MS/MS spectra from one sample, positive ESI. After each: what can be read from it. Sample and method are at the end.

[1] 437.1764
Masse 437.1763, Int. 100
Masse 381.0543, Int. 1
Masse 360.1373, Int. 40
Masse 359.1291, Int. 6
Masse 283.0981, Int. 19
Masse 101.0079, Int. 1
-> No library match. Ranked ion formulas (unconfirmed): C30H21N4+ (74% of fragment height). Mass differences fit C6H6 to 359.1291. tR 16.6 min.

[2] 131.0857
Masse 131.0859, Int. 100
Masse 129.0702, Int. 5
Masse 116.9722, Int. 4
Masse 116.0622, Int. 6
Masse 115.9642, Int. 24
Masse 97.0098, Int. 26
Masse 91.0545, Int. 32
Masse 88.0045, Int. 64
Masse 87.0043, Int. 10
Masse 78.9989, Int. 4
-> Best ion formula, uncertain: C10H11+. tR 16.8 min.

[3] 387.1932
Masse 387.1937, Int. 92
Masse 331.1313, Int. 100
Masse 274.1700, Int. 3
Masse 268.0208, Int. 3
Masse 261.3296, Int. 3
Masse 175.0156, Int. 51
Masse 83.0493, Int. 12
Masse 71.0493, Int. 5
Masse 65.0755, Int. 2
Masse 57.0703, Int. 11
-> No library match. Ranked ion formulas (unconfirmed): C19H32O6P+ (85% of fragment height); C24H28NaO3+ (85% of fragment height). Mass differences fit C4H8 to 331.1313. Low-mass fragments fit 83.0493 C5H7O+, 57.0703 C4H9+. tR 17.4 min.

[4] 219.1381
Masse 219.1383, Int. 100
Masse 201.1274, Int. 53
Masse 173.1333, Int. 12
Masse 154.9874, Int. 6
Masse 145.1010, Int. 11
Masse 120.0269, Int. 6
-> Tentatively Pterosin B, Cc1cc2c(c(C)c1CCO)C(=O)C(C)C2 (C14H18O2, [M+H]+). tR 17.6 min.
Fragment ions: m/z 219.1383 C14H19O2+ precursor | m/z 201.1274 C14H17O+ (H2O lost) | m/z 173.1333 C13H17+ (CH2O2 lost) | m/z 145.1010 C11H13+ (C3H6O2 lost)
Ranked candidates for C14H18O2 [M+H]+: 68% Pterosin B, Cc1cc2c(c(C)c1CCO)C(=O)C(C)C2 | 6% 5-(2-hydroxyethyl)-2,4,6-trimethyl-2,3-dihydroinden-1-one, Cc1cc2c(c(C)c1CCO)CC(C)C2=O | 26% something else

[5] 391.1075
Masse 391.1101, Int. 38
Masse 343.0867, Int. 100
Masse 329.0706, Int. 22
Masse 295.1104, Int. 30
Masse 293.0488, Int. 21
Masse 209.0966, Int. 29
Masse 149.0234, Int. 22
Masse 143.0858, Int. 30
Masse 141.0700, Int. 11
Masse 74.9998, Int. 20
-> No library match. Ranked ion formulas (unconfirmed): C21H21NaO4P+ (87% of fragment height). Low-mass fragments fit 143.0858 C11H11+, 141.0700 C11H9+. tR 16.9 min.

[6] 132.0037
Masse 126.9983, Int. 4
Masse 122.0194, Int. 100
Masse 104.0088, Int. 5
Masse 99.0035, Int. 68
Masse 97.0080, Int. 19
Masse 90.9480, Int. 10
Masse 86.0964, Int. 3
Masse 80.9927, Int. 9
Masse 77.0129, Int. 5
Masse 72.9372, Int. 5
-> Reads as magnesium adduct ion (MgC4H5O2Na+). tR 14.6 min.

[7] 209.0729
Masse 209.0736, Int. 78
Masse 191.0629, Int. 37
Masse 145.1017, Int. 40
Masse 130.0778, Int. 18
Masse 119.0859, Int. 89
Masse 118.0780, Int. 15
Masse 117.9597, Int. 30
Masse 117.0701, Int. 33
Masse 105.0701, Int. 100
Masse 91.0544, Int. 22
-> Best ion formula, uncertain: C12H14ClO+. tR 17.5 min.
Fragment ions: m/z 209.0736 C12H14ClO+ precursor | m/z 191.0629 C12H12Cl+ (H2O lost) | m/z 145.1017 C11H13+ (CHClO lost) | m/z 130.0778 C10H10+• | m/z 119.0859 C9H11+ (C3H3ClO lost) | m/z 118.0780 C9H10+• | m/z 117.0701 C9H9+ (C3H5ClO lost) | m/z 105.0701 C8H9+ | m/z 91.0544 C7H7+

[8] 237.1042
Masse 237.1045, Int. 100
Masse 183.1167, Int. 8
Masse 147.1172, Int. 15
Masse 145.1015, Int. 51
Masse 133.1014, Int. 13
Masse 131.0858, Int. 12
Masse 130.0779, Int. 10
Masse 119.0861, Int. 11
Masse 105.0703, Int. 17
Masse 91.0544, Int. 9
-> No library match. Ranked ion formulas (unconfirmed): C14H18ClO+ (91% of fragment height). If C14H18ClO+: assigned ions: 183.1167 C14H15+, 147.1172 C11H15+, 145.1015 C11H13+, 133.1014 C10H13+, 131.0858 C10H11+, 119.0861 C9H11+, 105.0703 C8H9+, 91.0544 C7H7+. tR 17.1 min.

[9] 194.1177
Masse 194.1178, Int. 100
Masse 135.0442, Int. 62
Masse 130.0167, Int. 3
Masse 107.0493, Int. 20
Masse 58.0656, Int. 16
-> Likely formula C11H16NO2 ([M]+, ion C11H16NO2+). tR 15.3 min.
Fragment ions: m/z 194.1178 C11H16NO2+ precursor | m/z 135.0442 C8H7O2+ (C3H9N lost) | m/z 107.0493 C7H7O+ (C4H9NO lost) | m/z 58.0656 C3H8N+
Ranked candidates for C11H16NO2 [M]+: 57% (4-carboxyphenyl)methyl-trimethylazanium, C[N+](C)(C)Cc1ccc(C(=O)O)cc1 | 6% (3-carboxyphenyl)methyl-trimethylazanium, C[N+](C)(C)Cc1cccc(C(=O)O)c1 | 37% something else

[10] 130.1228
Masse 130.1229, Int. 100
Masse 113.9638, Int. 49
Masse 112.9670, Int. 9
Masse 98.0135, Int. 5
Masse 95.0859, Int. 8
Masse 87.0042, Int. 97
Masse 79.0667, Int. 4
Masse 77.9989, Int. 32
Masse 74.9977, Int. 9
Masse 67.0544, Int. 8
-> Ion formula C7H16NO+; adduct and structure open. Much of the strong signal is not assigned to this ion. tR 16.9 min.

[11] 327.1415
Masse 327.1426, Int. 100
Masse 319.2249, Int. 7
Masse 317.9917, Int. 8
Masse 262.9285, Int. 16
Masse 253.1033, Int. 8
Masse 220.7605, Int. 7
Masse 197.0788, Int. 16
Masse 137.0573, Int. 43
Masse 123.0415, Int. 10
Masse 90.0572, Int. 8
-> Best ion formula, uncertain: C14H24NaO7+. tR 16.4 min.
Fragment ions: m/z 327.1426 C14H24NaO7+ precursor | m/z 197.0788 C8H14NaO4+ | m/z 137.0573 C6H10NaO2+ | m/z 123.0415 C5H8NaO2+

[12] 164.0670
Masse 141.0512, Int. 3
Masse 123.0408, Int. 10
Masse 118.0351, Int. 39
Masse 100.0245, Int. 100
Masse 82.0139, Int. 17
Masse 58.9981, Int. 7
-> Reads as magnesium adduct ion (MgC6H10N3O+). tR 15.6 min.

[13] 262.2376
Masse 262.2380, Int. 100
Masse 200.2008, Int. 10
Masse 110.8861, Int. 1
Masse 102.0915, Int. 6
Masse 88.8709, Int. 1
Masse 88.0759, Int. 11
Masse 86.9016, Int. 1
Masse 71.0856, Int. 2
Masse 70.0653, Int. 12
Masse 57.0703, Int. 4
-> Tentatively 2-[2-(2-hydroxyethoxy)ethyl-octylamino]ethanol, CCCCCCCCN(CCO)CCOCCO or a related isomer (C14H31NO3, [M+H]+). Class: Organonitrogen compounds. tR 14.9 min.
Fragment ions: m/z 262.2380 C14H32NO3+ precursor | m/z 200.2008 C12H26NO+ (C2H6O2 lost) | m/z 102.0915 C5H12NO+ | m/z 88.0759 C4H10NO+ | m/z 71.0856 C5H11+ | m/z 70.0653 C4H8N+ | m/z 57.0703 C4H9+
Ranked candidates for C14H31NO3 [M+H]+: 40% 2-[2-(2-hydroxyethoxy)ethyl-octylamino]ethanol, CCCCCCCCN(CCO)CCOCCO | 60% something else

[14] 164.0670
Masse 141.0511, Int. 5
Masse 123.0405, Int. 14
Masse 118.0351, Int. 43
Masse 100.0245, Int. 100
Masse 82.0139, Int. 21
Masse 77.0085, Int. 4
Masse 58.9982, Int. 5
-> Reads as magnesium adduct ion (MgC6H10N3O+). tR 16.2 min.

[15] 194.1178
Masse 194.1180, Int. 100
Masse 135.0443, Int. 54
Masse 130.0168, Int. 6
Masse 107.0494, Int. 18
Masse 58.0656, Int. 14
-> Likely formula C11H16NO2 ([M]+, ion C11H16NO2+). tR 16.1 min.
Fragment ions: m/z 194.1180 C11H16NO2+ precursor | m/z 135.0443 C8H7O2+ (C3H9N lost) | m/z 107.0494 C7H7O+ (C4H9NO lost) | m/z 58.0656 C3H8N+
Ranked candidates for C11H16NO2 [M]+: 57% (4-carboxyphenyl)methyl-trimethylazanium, C[N+](C)(C)Cc1ccc(C(=O)O)cc1 | 6% (3-carboxyphenyl)methyl-trimethylazanium, C[N+](C)(C)Cc1cccc(C(=O)O)c1 | 37% something else

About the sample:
Sample: run type: medium control
Title: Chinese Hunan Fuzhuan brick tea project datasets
Keywords: dark tea, solid fermentation, Fuzhuan brick tea
